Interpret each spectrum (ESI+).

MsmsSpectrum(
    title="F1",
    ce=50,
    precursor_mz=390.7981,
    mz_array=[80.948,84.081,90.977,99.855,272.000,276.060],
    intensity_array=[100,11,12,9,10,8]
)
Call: Likely inorganic or metal-containing ion. RT = 8.5 min

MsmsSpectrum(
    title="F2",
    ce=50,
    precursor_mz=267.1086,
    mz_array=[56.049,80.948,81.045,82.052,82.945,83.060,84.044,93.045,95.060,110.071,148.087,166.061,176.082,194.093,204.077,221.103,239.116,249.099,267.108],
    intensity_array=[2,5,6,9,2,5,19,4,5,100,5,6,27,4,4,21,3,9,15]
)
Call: Assigned ions: 221.103 C10H13N4O2+, 176.082 C9H10N3O+, 110.071 C5H8N3+, 84.044 C4H6NO+. [M+H]+ of C11H14N4O4; a weak lead is O=C1CCC(C(=O)NC(Cc2cnc[nH]2)C(=O)O)N1 or something close to it. RT = 8.5 min.
Structure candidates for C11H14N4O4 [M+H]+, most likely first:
  O=C1CCC(C(=O)NC(Cc2cnc[nH]2)C(=O)O)N1 0.36
  something else 0.64

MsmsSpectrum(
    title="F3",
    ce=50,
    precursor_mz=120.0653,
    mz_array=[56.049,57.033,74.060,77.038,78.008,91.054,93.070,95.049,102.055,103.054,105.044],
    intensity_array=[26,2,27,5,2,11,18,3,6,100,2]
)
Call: Fragments: 74.060 C3H8NO+, 56.049 C3H6N+. Ion formula C4H10NO3+; adduct and structure open. The spectrum may be mixed. RT = 8.5 min

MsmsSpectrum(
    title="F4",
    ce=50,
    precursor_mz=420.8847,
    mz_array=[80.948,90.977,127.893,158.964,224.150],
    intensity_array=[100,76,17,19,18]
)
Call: Likely inorganic or metal-containing ion. RT = 8.5 min

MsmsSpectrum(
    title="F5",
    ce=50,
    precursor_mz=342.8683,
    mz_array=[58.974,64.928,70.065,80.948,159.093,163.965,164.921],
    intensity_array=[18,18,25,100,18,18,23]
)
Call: Likely inorganic or metal-containing ion. RT = 8.5 min

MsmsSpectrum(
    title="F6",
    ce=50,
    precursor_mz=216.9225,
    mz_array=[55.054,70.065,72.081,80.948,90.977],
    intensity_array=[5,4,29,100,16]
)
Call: Likely inorganic or metal-containing ion. RT = 8.5 min

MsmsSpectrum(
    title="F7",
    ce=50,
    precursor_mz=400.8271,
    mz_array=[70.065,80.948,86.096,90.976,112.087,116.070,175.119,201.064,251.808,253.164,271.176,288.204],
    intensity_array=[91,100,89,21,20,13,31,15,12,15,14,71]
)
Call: Likely inorganic or metal-containing ion. A better scan would help confirm this. The spectrum may be mixed. RT = 8.5 min

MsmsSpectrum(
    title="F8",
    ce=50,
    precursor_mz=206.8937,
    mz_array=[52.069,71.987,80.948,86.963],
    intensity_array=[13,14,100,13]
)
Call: Likely inorganic or metal-containing ion. RT = 8.5 min

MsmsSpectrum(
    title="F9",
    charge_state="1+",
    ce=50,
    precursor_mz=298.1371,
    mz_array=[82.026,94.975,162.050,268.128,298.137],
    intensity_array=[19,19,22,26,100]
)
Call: Ion formula C11H21N3NaO5+; adduct and structure open. A better scan would help confirm this. RT = 8.4 min

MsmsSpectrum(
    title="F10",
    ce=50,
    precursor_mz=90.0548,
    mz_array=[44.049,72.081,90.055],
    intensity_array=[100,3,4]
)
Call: Tentatively Alanine, CC(N)C(=O)O (C3H7NO2, [M+H]+). Class: Carboxylic acids and derivatives. RT = 8.5 min.
Structure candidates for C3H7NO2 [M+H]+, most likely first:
  Alanine, CC(N)C(=O)O 0.51
  Sarcosine, CNCC(=O)O 0.13
  something else 0.36

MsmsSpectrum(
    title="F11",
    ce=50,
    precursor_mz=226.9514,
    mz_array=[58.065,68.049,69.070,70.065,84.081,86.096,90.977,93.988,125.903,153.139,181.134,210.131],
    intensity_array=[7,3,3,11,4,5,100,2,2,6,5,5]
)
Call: Probably not a sample metabolite as such: salt cluster ion, C3H3O6Na4+. A better scan would help confirm this. RT = 8.5 min

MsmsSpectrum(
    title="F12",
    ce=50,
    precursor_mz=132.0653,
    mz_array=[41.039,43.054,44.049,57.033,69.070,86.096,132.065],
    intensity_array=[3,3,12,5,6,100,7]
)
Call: Assigned ions: 57.033 C3H5O+, 44.049 C2H6N+. Ion formula C5H10NO3+; adduct and structure open. Much of the strong signal is not assigned to this ion. The spectrum may be mixed. RT = 8.5 min

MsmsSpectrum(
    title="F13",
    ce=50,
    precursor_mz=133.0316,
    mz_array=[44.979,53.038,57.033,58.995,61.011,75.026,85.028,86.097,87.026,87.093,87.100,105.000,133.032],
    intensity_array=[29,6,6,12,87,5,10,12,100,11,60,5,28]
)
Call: Mass differences fit CH2O2 to 87.026. Small ions: 85.028 C4H5O2+, 57.033 C3H5O+, 53.038 C4H5+. The spectrum may be mixed. RT = 8.4 min

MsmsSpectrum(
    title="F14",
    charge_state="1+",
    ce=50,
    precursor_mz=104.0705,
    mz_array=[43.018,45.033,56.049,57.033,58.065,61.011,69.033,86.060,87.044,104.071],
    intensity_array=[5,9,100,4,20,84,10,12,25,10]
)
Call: Main product ions: 87.044 C4H7O2+, 56.049 C3H6N+. C4H10NO2+; most likely C4H9NO2 as [M+H]+. No structure assigned. RT = 8.5 min.
Structure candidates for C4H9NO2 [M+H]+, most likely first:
  (3-aminooxetan-3-yl)methanol, NC1(CO)COC1 0.11
  something else 0.89

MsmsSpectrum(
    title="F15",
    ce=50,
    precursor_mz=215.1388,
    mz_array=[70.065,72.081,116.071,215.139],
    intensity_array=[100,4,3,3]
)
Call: [M+H]+ of C10H18N2O3; probably H-Pro-Val-OH, CC(C)C(NC(=O)C1CCCN1)C(=O)O or a near isomer. Class: Carboxylic acids and derivatives. RT = 8.5 min.
Structure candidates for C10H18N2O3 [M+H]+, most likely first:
  H-Pro-Val-OH, CC(C)C(NC(=O)C1CCCN1)C(=O)O 0.78
  something else 0.22

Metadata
Sample origin: Escherichia coli
Instrument: Thermo Orbitrap Exploris 240
Run details: strain: clinical isolate; dose: 4x MIC; time: 0 h; material: culture supernatant
Study: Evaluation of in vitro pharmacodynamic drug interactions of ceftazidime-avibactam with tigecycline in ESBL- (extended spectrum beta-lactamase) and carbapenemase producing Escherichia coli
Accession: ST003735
